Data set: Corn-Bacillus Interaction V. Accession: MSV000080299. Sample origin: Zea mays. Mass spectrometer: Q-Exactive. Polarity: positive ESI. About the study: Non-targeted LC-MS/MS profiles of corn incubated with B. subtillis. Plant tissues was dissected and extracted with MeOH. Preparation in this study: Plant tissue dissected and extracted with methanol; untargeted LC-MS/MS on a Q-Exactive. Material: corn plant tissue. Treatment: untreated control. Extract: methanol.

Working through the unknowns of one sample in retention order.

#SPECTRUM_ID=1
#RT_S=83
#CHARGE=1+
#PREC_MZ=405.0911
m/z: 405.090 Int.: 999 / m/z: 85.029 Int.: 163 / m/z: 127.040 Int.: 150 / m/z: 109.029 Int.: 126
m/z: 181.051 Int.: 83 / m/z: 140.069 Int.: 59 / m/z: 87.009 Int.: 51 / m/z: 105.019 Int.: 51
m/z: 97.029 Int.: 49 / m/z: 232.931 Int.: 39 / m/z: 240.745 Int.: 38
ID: Small ions: 105.019 C3H5O4+, 97.029 C5H5O2+, 85.029 C4H5O2+.

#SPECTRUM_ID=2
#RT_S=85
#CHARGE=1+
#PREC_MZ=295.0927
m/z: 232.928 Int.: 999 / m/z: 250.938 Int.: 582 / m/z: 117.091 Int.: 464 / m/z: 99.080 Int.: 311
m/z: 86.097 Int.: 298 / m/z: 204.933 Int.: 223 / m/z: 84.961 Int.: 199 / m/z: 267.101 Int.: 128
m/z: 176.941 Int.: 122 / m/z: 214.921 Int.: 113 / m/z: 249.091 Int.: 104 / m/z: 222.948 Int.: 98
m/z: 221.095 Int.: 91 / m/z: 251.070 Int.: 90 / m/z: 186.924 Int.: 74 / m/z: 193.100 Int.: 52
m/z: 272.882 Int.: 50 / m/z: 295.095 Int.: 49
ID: Ion formula probably C13H15N2O6+. A better scan would help confirm this. Much of the strong signal is not assigned to this ion.

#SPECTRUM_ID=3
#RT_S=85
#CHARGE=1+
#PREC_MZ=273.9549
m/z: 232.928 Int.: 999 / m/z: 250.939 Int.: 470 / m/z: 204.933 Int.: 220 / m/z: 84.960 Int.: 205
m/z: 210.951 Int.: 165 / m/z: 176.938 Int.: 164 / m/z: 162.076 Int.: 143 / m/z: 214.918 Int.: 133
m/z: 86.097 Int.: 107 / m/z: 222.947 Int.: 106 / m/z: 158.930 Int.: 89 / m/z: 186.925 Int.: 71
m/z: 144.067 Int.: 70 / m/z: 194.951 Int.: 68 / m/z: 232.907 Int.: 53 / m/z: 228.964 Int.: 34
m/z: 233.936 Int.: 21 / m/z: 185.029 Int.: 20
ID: Reads as inorganic or metal-containing ion. (p = 0.80)
